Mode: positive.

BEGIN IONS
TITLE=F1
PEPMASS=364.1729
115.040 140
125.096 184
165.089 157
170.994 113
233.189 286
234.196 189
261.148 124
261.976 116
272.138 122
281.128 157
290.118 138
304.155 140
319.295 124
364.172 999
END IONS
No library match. No confident formula. Fragments with one fitting formula: 115.040 C5H7O3+. Retention 5.9 min.

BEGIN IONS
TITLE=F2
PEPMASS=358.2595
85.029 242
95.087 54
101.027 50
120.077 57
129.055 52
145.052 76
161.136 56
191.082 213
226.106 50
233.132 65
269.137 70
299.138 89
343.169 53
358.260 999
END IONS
Tentative composition C19H36NO5+. Retention 5.2 min.

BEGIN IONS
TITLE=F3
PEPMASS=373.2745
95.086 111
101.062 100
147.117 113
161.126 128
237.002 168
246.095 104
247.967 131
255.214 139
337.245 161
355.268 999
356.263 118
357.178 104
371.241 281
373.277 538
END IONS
Ion formula C24H37O3+; adduct and structure open. Retention 5.9 min.

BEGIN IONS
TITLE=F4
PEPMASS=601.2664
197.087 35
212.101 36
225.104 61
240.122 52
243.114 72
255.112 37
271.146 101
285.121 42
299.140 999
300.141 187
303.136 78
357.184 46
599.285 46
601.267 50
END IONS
C33H37N4O7+; most likely C33H36N4O7 as [M+H]+. No structure assigned. Likely class: Tetrapyrroles and derivatives. Confidence 0.89. Retention 5.6 min.
Assigned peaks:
  225.104 C14H13N2O+
  243.114 C14H15N2O2+
  271.146 C16H19N2O2+
  285.121 C11H17N4O5+
  299.140 C17H19N2O3+
  303.136 C16H19N2O4+
  357.184 C20H25N2O4+
  601.267 C33H37N4O7+ precursor

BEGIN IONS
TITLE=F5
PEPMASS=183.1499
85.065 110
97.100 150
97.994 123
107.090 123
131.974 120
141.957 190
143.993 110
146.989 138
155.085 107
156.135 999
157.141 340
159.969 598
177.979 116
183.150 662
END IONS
Ion formula C10H19N2O+; adduct and structure open. A better scan would help confirm this. Much of the strong signal is not assigned to this ion. Retention 5.2 min.

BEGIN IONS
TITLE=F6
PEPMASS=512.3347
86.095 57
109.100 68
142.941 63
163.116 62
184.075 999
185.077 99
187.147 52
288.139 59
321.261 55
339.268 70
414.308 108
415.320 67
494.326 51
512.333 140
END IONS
C24H51NO8P+; most likely C24H50NO8P as [M+H]+. No structure assigned. Likely class: Glycerophospholipids. Confidence 0.82. Retention 5.8 min.
Assigned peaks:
  184.075 C5H15NO4P+
  339.268 C17H40O4P+
  494.326 C24H49NO7P+
  512.333 C24H51NO8P+ precursor

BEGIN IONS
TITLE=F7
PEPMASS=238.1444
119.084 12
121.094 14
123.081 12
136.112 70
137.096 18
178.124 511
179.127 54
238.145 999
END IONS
C13H20NO3+; most likely C13H19NO3 as [M+H]+. No structure assigned. Confidence 0.84. Retention 5.7 min.
Assigned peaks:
  136.112 C9H14N+
  178.124 C11H16NO+
  238.145 C13H20NO3+ precursor

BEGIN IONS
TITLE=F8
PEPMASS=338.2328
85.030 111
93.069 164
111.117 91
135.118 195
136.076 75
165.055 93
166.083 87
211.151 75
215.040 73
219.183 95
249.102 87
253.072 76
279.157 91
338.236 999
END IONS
Tentative composition C19H32NO4+. Retention 5.2 min.

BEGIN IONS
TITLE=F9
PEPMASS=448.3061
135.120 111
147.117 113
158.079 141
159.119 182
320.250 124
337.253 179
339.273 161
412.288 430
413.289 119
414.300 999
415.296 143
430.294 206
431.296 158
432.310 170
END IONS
Ion formula C26H42NO5+; adduct and structure open. A better scan would help confirm this. Retention 5.5 min.

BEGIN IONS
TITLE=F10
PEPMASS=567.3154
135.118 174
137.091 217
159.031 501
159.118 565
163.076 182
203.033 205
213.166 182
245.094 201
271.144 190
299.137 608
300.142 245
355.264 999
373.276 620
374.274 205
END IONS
Tentative composition C30H47O10+. Retention 5.2 min.

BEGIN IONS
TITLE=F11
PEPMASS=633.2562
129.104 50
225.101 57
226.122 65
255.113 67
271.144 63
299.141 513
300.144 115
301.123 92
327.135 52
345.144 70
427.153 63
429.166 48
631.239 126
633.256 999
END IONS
Tentative composition C33H37N4O9+. The call may need more than this one scan. Confidence 0.67. Retention 6.0 min.
Assigned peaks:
  129.104 C6H13N2O+
  225.101 C11H15NO4+•
  255.113 C15H15N2O2+
  271.144 C16H19N2O2+
  299.141 C17H19N2O3+
  301.123 C21H17O2+
  327.135 C18H19N2O4+
  345.144 C18H21N2O5+
  427.153 C22H23N2O7+
  633.256 C33H37N4O9+ precursor

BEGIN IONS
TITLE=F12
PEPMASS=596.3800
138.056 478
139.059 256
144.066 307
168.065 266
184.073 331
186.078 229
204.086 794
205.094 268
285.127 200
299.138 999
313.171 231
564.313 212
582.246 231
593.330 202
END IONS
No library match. No confident formula. Fragments with one fitting formula: 144.066 C6H10NO3+, 138.056 C7H8NO2+. Retention 5.3 min.

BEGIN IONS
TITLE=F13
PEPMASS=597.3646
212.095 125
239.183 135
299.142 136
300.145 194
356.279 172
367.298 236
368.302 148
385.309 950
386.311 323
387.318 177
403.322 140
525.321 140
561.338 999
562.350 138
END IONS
Tentative composition C32H53O10+. This ion alone may not settle the call. Retention 5.4 min.

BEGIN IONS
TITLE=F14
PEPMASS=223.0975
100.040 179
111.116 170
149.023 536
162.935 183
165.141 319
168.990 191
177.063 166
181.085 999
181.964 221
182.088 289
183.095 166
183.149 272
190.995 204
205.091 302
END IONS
Ion formula C12H15O4+; adduct and structure open. Much of the strong signal is not assigned to this ion. Retention 5.3 min.

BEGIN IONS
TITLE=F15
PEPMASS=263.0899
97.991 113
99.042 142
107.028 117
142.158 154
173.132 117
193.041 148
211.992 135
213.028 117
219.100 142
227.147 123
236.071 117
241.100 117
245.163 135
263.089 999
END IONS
Tentative composition C12H16NaO5+. A better scan would help confirm this. Much of the strong signal is not assigned to this ion. Retention 5.3 min.

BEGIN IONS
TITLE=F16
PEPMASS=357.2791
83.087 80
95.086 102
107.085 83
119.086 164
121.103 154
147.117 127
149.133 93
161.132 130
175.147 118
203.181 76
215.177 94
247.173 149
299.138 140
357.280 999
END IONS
Ion formula C24H37O2+; adduct and structure open. Retention 5.5 min.

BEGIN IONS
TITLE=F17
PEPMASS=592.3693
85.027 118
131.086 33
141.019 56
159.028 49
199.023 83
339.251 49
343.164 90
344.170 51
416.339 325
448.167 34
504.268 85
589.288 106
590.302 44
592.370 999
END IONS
Tentative composition C29H54NO11+. The call may need more than this one scan. Confidence 0.71. Retention 5.5 min.
Assigned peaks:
  131.086 C10H11+
  141.019 C6H5O4+
  159.028 C6H7O5+
  343.164 C16H25NO7+•
  344.170 C16H26NO7+
  416.339 C23H46NO5+
  592.370 C29H54NO11+ precursor

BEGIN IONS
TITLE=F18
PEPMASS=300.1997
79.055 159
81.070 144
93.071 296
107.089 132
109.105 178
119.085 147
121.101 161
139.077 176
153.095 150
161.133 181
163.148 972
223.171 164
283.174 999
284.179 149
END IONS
Tentative composition C16H30NO2S+. Confidence 0.78. Retention 5.9 min.
Assigned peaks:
  79.055 C6H7+
  81.070 C6H9+
  93.071 C7H9+
  119.085 C9H11+
  121.101 C9H13+
  139.077 C8H11O2+
  161.133 C12H17+
  163.148 C12H19+
  223.171 C14H23O2+
  283.174 C16H27O2S+

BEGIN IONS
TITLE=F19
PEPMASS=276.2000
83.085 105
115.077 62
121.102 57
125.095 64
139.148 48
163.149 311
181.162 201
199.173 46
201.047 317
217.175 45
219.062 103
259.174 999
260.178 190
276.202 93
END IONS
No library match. No confident formula. Precursor loses NH3 to 259.174. Retention 5.8 min.

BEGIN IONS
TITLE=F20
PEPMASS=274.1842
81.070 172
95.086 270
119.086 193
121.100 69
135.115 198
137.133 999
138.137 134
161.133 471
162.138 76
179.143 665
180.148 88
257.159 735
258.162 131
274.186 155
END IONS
Tentative composition C14H28NO2S+. Confidence 0.70. Retention 5.4 min.
Assigned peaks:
  81.070 C6H9+
  95.086 C7H11+
  119.086 C9H11+
  137.133 C10H17+
  161.133 C12H17+
  179.143 C12H19O+
  257.159 C14H25O2S+
  274.186 C14H28NO2S+ precursor

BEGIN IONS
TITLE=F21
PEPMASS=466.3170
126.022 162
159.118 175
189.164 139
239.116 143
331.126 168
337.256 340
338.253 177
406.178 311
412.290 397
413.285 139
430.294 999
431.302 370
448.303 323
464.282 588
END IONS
C26H44NO6+; most likely C26H43NO6 as [M+H]+. No structure assigned. Retention 5.3 min.

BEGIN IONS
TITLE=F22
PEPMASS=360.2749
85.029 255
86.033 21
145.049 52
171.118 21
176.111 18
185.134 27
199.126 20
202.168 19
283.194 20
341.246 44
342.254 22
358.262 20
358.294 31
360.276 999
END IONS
Tentative composition C19H38NO5+. Likely class: Fatty Acyls. Confidence 0.83. Retention 5.6 min.
Assigned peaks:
  85.029 C4H5O2+
  171.118 C13H15+
  185.134 C14H17+
  360.276 C19H38NO5+ precursor

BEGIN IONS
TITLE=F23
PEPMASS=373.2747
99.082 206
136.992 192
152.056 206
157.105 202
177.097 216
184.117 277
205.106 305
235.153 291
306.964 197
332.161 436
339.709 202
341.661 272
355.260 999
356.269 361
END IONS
Tentative composition C24H37O3+. Much of the strong signal is not assigned to this ion. Retention 5.2 min.

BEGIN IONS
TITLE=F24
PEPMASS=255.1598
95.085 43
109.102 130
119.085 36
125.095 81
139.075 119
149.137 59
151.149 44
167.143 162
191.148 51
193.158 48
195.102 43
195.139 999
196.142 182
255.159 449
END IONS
C14H23O4+; most likely C14H22O4 as [M+H]+. No structure assigned. Confidence 0.87. Retention 5.7 min.
Assigned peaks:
  95.085 C7H11+
  109.102 C8H13+
  139.075 C8H11O2+
  151.149 C11H19+
  167.143 C11H19O+
  195.102 C11H15O3+
  195.139 C12H19O2+
  255.159 C14H23O4+ precursor

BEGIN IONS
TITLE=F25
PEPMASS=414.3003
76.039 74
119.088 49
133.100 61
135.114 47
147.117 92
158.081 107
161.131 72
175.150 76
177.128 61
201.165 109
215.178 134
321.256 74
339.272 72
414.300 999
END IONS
Ion formula C26H40NO3+; adduct and structure open. Retention 5.5 min.

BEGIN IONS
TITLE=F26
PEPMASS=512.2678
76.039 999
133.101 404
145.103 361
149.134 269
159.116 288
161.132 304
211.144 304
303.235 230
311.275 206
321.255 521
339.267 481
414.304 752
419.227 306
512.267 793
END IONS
Tentatively CC(CCC(=O)NCC(=O)O)C1CCC2C3CC=C4CC(OS(=O)(=O)O)CCC4(C)C3CCC12C or a related isomer (C26H41NO7S, [M+H]+). Likely class: Steroids and steroid derivatives. Confidence 0.50. Retention 5.7 min.
Assigned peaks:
  76.039 C2H6NO2+
  149.134 C11H17+
  303.235 C17H35O2S+
  311.275 C23H35+
  414.304 C26H40NO3+
  419.227 C24H35O4S+
  512.267 C26H42NO7S+ precursor
Structure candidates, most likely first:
  CC(CCC(=O)NCC(=O)O)C1CCC2C3CC=C4CC(OS(=O)(=O)O)CCC4(C)C3CCC12C as [M+H]+ (22%)
  CC(CCC(=O)NCC(=O)O)C1CCC2C3C(O)CC4CC(OS(=O)(=O)O)CCC4(C)C3CCC12C as [M+H-H2O]+ (7%)
  none of these (71%)

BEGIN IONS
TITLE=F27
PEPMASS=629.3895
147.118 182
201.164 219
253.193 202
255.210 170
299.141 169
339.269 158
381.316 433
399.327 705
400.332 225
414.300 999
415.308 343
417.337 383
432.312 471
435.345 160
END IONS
C33H57O11+; most likely C33H56O11 as [M+H]+. No structure assigned. Likely class: Steroids and steroid derivatives. Confidence 0.82. Retention 5.6 min.
Assigned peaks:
  147.118 C11H15+
  201.164 C15H21+
  339.269 C24H35O+
  399.327 C27H43O2+
  415.308 C23H43O6+
  417.337 C27H45O3+

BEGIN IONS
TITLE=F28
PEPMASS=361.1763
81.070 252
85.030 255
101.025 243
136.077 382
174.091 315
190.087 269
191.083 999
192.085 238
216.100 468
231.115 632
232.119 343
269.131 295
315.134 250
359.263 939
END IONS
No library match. No confident formula. Precursor loses C2H6O to 315.134. Fragments with one fitting formula: 136.077 C8H10NO+, 81.070 C6H9+. Commonly read as 136.077 (tyrosine immonium), though other structures fit. Retention 5.2 min.

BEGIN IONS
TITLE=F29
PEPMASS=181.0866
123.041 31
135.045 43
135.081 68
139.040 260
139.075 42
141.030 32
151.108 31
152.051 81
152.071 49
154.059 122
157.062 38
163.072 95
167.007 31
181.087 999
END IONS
C10H13O3+; most likely C10H12O3 as [M+H]+. No structure assigned. Retention 5.3 min.

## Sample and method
Organism or sample type: Homo sapiens
Acquired on: maXis 4G
Preparation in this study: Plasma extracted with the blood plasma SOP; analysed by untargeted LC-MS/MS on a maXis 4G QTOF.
Clinical group: healthy
Material: blood plasma
Project: Nobel twin study blood plasma
Repository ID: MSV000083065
